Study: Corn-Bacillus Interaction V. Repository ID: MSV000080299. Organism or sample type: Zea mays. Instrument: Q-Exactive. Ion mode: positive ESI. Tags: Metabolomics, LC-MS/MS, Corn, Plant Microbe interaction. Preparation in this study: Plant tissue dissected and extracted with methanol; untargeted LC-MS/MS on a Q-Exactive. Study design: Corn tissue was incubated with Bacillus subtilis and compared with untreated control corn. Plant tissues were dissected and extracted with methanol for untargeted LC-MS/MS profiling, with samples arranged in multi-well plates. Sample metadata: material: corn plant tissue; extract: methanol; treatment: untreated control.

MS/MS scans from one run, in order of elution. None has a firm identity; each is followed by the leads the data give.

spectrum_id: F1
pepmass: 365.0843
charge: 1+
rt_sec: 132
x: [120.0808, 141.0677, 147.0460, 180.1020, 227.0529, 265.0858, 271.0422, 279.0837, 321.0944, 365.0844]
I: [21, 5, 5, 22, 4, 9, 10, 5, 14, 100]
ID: Precursor loses CO2 to 321.0944, C3H2O3 to 279.0837. Low-mass fragments fit 120.0808 C8H10N+.

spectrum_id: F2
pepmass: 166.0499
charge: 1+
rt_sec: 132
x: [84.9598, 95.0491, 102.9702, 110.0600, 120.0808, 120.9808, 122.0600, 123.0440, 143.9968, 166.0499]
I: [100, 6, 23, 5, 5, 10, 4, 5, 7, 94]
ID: Composition C8H8NO3+; not identified further. May be an in-source fragment. Much of the strong signal is not assigned to this ion.

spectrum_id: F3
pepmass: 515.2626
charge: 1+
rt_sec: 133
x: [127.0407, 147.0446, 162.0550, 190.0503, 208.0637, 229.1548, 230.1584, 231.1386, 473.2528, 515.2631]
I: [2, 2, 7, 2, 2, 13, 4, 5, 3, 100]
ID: C28H36N4NaO4+; most likely C28H36N4O4 as [M+Na]+. No structure assigned. This ion alone may not settle the call.
Fragment ions: 515.2631: C28H36N4NaO4+ (precursor) | 473.2528: C26H34N4NaO3+ (C2H2O lost) | 231.1386: C15H19O2+ | 229.1548: C11H21N2O3+ | 208.0637: C13H8N2O+• | 190.0503: C10H8NO3+ | 162.0550: C9H8NO2+ | 147.0446: C9H7O2+

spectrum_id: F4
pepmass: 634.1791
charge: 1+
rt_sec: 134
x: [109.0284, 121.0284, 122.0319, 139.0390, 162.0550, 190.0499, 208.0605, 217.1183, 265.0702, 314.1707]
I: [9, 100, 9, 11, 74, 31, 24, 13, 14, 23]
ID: Low-mass fragments fit 139.0390 C7H7O3+, 109.0284 C6H5O2+.

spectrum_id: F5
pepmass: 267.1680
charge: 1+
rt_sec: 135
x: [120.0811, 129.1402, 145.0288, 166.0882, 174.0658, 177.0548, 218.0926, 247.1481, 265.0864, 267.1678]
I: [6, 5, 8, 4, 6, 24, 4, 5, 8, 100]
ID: Tentative composition C12H24N2NaO3+. This ion alone may not settle the call.

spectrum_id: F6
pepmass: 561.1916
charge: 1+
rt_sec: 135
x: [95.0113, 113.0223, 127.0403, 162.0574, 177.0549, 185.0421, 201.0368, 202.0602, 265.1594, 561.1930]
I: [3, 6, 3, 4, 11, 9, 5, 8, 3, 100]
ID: Unassigned.

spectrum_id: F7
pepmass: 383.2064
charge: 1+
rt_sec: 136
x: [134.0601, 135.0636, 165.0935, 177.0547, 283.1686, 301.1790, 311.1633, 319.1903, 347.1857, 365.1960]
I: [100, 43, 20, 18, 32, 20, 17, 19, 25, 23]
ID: C20H31O7+; most likely C20H30O7 as [M+H]+. No structure assigned.
Fragment ions: 365.1960: C20H29O6+ (H2O lost) | 347.1857: C20H27O5+ (2 H2O lost) | 319.1903: C19H27O4+ (CH2O2 + H2O lost) | 311.1633: C20H23O3+ (H8O4 lost) | 301.1790: C19H25O3+ (CH6O4 lost) | 283.1686: C19H23O2+ | 177.0547: C10H9O3+

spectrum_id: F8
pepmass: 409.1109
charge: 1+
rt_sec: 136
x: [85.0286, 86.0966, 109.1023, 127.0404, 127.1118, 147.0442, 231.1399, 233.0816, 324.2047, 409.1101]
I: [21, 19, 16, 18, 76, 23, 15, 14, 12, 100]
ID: Low-mass fragments fit 127.1118 C8H15O+, 86.0966 C5H12N+, 85.0286 C4H5O2+.

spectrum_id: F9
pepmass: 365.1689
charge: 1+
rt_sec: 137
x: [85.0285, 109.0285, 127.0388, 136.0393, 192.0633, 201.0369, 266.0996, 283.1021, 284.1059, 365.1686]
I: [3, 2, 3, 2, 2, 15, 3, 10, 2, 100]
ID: Low-mass fragments fit 109.0285 C6H5O2+, 85.0285 C4H5O2+.

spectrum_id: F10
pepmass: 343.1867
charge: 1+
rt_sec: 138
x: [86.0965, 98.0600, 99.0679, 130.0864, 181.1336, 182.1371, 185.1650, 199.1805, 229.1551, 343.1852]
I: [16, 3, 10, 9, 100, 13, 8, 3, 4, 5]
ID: Precursor loses C6H10O5 to 181.1336. Low-mass fragments fit 130.0864 C6H12NO2+, 86.0965 C5H12N+. Candidate ion formulas, none certain: C16H27N2O6+ (score 0.31, explains 78%).

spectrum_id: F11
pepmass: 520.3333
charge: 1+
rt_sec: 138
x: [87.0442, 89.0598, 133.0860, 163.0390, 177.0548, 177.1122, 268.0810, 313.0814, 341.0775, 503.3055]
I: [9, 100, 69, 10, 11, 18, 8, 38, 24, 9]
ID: Likely undecaethylene glycol, OCCOCCOCCOCCOCCOCCOCCOCCOCCOCCOCCO (C22H46O12, [M+NH4]+). Class: Organooxygen compounds.
Structure candidates for C22H46O12 [M+NH4]+, most likely first: undecaethylene glycol, OCCOCCOCCOCCOCCOCCOCCOCCOCCOCCOCCO 0.89 | something else 0.11
Fragment ions: 503.3055: C22H47O12+ (NH3 lost) | 177.1122: C8H17O4+ | 177.0548: C10H9O3+ | 163.0390: C9H7O3+ | 133.0860: C6H13O3+ | 89.0598: C4H9O2+ | 87.0442: C4H7O2+

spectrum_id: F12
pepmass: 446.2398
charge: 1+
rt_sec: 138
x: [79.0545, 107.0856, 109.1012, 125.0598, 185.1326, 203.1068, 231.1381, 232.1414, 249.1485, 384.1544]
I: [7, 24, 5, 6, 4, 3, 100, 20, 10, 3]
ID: C21H36NO9+; most likely C21H32O9 as [M+NH4]+. No structure assigned.
Fragment ions: 249.1485: C15H21O3+ | 231.1381: C15H19O2+ | 185.1326: C14H17+ | 125.0598: C7H9O2+ | 109.1012: C8H13+ | 107.0856: C8H11+ | 79.0545: C6H7+

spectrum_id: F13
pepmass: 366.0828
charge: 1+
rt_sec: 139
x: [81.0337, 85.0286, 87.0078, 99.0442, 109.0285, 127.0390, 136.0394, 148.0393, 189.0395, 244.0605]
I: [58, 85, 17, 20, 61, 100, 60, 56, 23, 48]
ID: Tentative composition C16H16NO9+. This ion alone may not settle the call.
Fragment ions: 244.0605: C13H10NO4+ | 189.0395: C7H9O6+ | 148.0393: C8H6NO2+ | 136.0394: C7H6NO2+ | 127.0390: C6H7O3+ | 109.0285: C6H5O2+ | 99.0442: C5H7O2+ | 87.0078: C3H3O3+ | 85.0286: C4H5O2+ | 81.0337: C5H5O+

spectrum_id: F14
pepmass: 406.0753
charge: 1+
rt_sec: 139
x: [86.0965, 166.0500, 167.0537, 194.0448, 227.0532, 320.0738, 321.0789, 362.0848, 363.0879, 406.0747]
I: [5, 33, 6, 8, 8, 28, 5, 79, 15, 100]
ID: C16H17NNaO10+; most likely C16H17NO10 as [M+Na]+. No structure assigned. This ion alone may not settle the call.
Fragment ions: 406.0747: C16H17NNaO10+ (precursor) | 362.0848: C15H17NNaO8+ (CO2 lost) | 320.0738: C13H15NNaO7+ (C3H2O3 lost) | 227.0532: C8H12NaO6+ | 194.0448: C9H8NO4+ | 166.0500: C8H8NO3+ | 86.0965: C5H12N+

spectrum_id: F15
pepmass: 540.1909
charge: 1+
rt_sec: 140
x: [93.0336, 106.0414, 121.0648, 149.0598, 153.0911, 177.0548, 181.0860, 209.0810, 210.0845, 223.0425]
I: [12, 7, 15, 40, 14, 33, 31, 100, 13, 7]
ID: Low-mass fragments fit 121.0648 C8H9O+, 93.0336 C6H5O+.

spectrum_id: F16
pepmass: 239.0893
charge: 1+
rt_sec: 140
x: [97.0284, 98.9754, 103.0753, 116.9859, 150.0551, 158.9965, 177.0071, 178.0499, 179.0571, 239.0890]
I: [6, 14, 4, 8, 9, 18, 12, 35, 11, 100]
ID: Composition C10H16NaO5+; not identified further. This ion alone may not settle the call.

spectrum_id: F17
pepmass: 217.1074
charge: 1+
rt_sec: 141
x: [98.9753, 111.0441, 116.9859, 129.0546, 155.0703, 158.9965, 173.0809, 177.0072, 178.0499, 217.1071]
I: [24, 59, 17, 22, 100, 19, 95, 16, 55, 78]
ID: Tentative composition C10H17O5+.
Fragment ions: 217.1071: C10H17O5+ (precursor) | 173.0809: C8H13O4+ (C2H4O lost) | 155.0703: C8H11O3+ (C2H6O2 lost) | 129.0546: C6H9O3+ (C4H8O2 lost) | 111.0441: C6H7O2+

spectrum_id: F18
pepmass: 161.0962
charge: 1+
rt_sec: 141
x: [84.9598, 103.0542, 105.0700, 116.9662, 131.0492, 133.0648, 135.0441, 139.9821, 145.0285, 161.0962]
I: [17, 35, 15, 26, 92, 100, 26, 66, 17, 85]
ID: C11H13O+; most likely C11H12O as [M+H]+. No structure assigned.
Fragment ions: 161.0962: C11H13O+ (precursor) | 133.0648: C9H9O+ (C2H4 lost) | 131.0492: C9H7O+ (C2H6 lost) | 105.0700: C8H9+ (C3H4O lost) | 103.0542: C8H7+ (C3H6O lost)

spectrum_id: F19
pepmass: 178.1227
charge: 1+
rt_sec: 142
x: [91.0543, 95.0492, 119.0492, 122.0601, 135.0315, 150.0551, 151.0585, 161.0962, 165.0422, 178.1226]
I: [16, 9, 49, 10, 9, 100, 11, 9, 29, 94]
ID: Tentative composition C11H16NO+.

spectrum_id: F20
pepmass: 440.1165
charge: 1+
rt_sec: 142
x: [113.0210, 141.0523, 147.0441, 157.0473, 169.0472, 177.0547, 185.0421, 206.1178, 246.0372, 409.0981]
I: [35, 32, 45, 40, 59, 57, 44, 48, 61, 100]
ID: C17H23NNaO11+; most likely C17H23NO11 as [M+Na]+. No structure assigned.
Fragment ions: 409.0981: C16H20NNaO10+• | 246.0372: C10H9NNaO5+ | 206.1178: C12H16NO2+ | 185.0421: C6H10NaO5+ | 177.0547: C10H9O3+ | 169.0472: C6H10NaO4+ | 157.0473: C5H10NaO4+ | 147.0441: C9H7O2+ | 141.0523: C5H10NaO3+ | 113.0210: C3H6NaO3+

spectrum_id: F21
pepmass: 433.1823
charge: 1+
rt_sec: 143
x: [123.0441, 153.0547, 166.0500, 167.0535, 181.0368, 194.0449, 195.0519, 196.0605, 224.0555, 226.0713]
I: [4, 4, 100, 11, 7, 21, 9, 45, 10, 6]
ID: C18H29N2O10+; most likely C18H25NO10 as [M+NH4]+. No structure assigned.
Fragment ions: 226.0713: C10H12NO5+ | 224.0555: C10H10NO5+ | 196.0605: C9H10NO4+ | 194.0449: C9H8NO4+ | 166.0500: C8H8NO3+ | 123.0441: C7H7O2+

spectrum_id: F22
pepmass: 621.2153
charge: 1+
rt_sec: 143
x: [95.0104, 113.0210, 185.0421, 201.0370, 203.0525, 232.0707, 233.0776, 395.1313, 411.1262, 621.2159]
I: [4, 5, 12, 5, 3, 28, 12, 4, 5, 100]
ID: Tentatively COc1cc(C(O)C(COC2OC(CO)C(O)C(O)C2O)Oc2c(OC)cc(C=CCO)cc2OC)cc(OC)c1O or a related isomer (C28H38O14, [M+Na]+).
Structure candidates for C28H38O14 [M+Na]+, most likely first: COc1cc(C(O)C(COC2OC(CO)C(O)C(O)C2O)Oc2c(OC)cc(C=CCO)cc2OC)cc(OC)c1O 0.12 | something else 0.88
Fragment ions: 621.2159: C28H38NaO14+ (precursor) | 411.1262: C17H24NaO10+ | 395.1313: C17H24NaO9+ | 233.0776: C11H14NaO4+ | 232.0707: C11H13NaO4+• | 203.0525: C6H12NaO6+ | 201.0370: C6H10NaO6+ | 185.0421: C6H10NaO5+ | 113.0210: C3H6NaO3+ | 95.0104: C3H4NaO2+

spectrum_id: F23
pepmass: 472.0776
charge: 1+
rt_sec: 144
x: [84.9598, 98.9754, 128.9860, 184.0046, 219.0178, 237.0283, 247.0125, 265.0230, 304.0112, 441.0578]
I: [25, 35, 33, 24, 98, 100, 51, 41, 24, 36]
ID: Reads as metal adduct ion.

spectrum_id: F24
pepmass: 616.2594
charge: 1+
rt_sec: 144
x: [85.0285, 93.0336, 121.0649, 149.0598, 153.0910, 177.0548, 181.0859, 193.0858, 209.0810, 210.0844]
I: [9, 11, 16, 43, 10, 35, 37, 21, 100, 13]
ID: Tentatively COc1cc(C(O)C(COC2OC(CO)C(O)C(O)C2O)Oc2c(OC)cc(C=CCO)cc2OC)cc(OC)c1O or a related isomer (C28H38O14, [M+NH4]+).
Structure candidates for C28H38O14 [M+NH4]+, most likely first: COc1cc(C(O)C(COC2OC(CO)C(O)C(O)C2O)Oc2c(OC)cc(C=CCO)cc2OC)cc(OC)c1O 0.07 | COc1cc(C=CCO)cc(OC)c1OC(CO)C(O)c1cc(OC)c(OC2OC(CO)C(O)C(O)C2O)c(OC)c1 0.04 | COc1cc(C(O)C(COC2C(O)OC(CO)C(O)C2O)Oc2c(OC)cc(C=CCO)cc2OC)cc(OC)c1O 0.03 | something else 0.86
Fragment ions: 209.0810: C11H13O4+ | 193.0858: C11H13O3+ | 181.0859: C10H13O3+ | 177.0548: C10H9O3+ | 153.0910: C9H13O2+ | 149.0598: C9H9O2+ | 121.0649: C8H9O+ | 93.0336: C6H5O+ | 85.0285: C4H5O2+

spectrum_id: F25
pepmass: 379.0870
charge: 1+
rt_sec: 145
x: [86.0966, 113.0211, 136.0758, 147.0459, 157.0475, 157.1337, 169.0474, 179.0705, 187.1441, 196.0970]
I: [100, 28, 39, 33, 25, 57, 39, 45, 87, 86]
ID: Low-mass fragments fit 157.1337 C8H17N2O+, 136.0758 C8H10NO+, 86.0966 C5H12N+.

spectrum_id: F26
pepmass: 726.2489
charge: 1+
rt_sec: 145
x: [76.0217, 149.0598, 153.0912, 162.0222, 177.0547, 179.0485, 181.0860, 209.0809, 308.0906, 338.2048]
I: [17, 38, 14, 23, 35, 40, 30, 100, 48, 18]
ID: Tentative composition C32H44N3O14S+.
Structure candidates for C32H43N3O14S [M+H]+, most likely first: COc1cc(C(SCC(NC(=O)CCC(N)C(=O)O)C(=O)NCC(=O)O)C(CO)Oc2c(OC)cc(C=CCO)cc2OC)cc(OC)c1O (in silico) 0.12 | something else 0.88
Fragment ions: 209.0809: C11H13O4+ | 181.0860: C10H13O3+ | 177.0547: C10H9O3+ | 162.0222: C5H8NO3S+ | 153.0912: C9H13O2+ | 149.0598: C9H9O2+ | 76.0217: C2H6NS+

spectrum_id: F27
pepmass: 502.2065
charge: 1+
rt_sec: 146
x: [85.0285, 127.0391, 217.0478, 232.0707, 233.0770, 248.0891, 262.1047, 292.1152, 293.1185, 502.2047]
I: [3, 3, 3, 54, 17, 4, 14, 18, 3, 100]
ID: C24H33NNaO9+; most likely C24H33NO9 as [M+Na]+. No structure assigned.
Structure candidates for C24H33NO9 [M+Na]+, most likely first: COc1cc(C(NCCO)C(CO)Oc2c(OC)cc(C=CCO)cc2OC)cc(OC)c1O (in silico) 0.20 | something else 0.80
Fragment ions: 502.2047: C24H33NNaO9+ (precursor) | 292.1152: C13H19NNaO5+ | 262.1047: C12H17NNaO4+ | 248.0891: C11H15NNaO4+ | 232.0707: C11H13NaO4+• | 217.0478: C10H10NaO4+ | 127.0391: C6H7O3+ | 85.0285: C4H5O2+

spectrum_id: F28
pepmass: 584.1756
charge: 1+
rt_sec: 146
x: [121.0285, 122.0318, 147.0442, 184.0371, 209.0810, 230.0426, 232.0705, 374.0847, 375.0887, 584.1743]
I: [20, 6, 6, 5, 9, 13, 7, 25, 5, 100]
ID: No confident match or formula.

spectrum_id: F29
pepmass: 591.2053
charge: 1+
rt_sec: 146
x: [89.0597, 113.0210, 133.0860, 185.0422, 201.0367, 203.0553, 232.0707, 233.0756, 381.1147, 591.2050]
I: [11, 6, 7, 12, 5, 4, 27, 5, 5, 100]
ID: C27H36NaO13+; most likely C27H36O13 as [M+Na]+. No structure assigned.
Structure candidates for C27H36O13 [M+Na]+, most likely first: Citrusin B, COc1cc(C(O)C(CO)Oc2c(OC)cc(C=CCO)cc2OC)ccc1OC1OC(CO)C(O)C(O)C1O 0.06 | COc1cc(C(O)C(COC2OC(CO)C(O)C(O)C2O)Oc2c(OC)cc(C=CCO)cc2OC)ccc1O 0.05 | Guaiacylglycerol beta-sinapyl ether 7-O-glucoside, COc1cc(C(OC2OC(CO)C(O)C(O)C2O)C(CO)Oc2c(OC)cc(C=CCO)cc2OC)ccc1O 0.05 | something else 0.84
Fragment ions: 591.2050: C27H36NaO13+ (precursor) | 381.1147: C16H22NaO9+ | 232.0707: C11H13NaO4+• | 203.0553: C8H11O6+ | 201.0367: C6H10NaO6+ | 185.0422: C6H10NaO5+ | 133.0860: C6H13O3+ | 113.0210: C3H6NaO3+ | 89.0597: C4H9O2+

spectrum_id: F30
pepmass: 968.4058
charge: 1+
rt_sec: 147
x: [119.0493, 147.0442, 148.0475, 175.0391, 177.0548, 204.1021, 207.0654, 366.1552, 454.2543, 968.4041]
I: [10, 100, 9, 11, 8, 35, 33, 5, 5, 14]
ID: Tentative composition C48H62N3O18+.
Fragment ions: 968.4041: C48H62N3O18+ (precursor) | 366.1552: C18H24NO7+ | 207.0654: C11H11O4+ | 204.1021: C12H14NO2+ | 177.0548: C10H9O3+ | 175.0391: C10H7O3+ | 147.0442: C9H7O2+ | 119.0493: C8H7O+

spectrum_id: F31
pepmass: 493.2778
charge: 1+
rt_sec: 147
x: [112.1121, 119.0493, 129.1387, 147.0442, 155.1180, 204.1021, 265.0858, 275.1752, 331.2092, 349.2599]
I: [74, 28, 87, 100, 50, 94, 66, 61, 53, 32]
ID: Low-mass fragments fit 155.1180 C8H15N2O+, 129.1387 C7H17N2+, 112.1121 C7H14N+.

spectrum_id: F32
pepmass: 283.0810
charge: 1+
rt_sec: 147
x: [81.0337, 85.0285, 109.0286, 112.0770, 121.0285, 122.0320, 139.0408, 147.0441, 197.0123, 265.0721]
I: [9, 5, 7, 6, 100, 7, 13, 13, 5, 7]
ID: Composition C13H15O7+; not identified further. A better scan would help confirm this.
Fragment ions: 147.0441: C9H7O2+ | 121.0285: C7H5O2+ | 109.0286: C6H5O2+ | 85.0285: C4H5O2+ | 81.0337: C5H5O+

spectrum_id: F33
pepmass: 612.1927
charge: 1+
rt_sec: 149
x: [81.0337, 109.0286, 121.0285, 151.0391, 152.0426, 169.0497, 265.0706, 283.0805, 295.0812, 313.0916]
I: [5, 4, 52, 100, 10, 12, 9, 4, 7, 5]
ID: Likely COc1cc2ccc1OC1OC(COC(=O)c3ccc(cc3)OC3OC(COC2=O)C(O)C(O)C3O)C(O)C(O)C1O or a close isomer (C27H30O15, [M+NH4]+).
Structure candidates for C27H30O15 [M+NH4]+, most likely first: COc1cc2ccc1OC1OC(COC(=O)c3ccc(cc3)OC3OC(COC2=O)C(O)C(O)C3O)C(O)C(O)C1O 0.72 | something else 0.28
Fragment ions: 313.0916: C14H17O8+ | 295.0812: C14H15O7+ | 283.0805: C13H15O7+ | 265.0706: C13H13O6+ | 169.0497: C8H9O4+ | 151.0391: C8H7O3+ | 121.0285: C7H5O2+ | 109.0286: C6H5O2+ | 81.0337: C5H5O+

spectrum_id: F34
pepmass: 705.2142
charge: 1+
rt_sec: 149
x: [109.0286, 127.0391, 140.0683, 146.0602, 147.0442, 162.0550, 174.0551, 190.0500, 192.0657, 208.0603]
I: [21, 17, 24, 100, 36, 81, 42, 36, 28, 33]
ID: Low-mass fragments fit 127.0391 C6H7O3+, 109.0286 C6H5O2+.
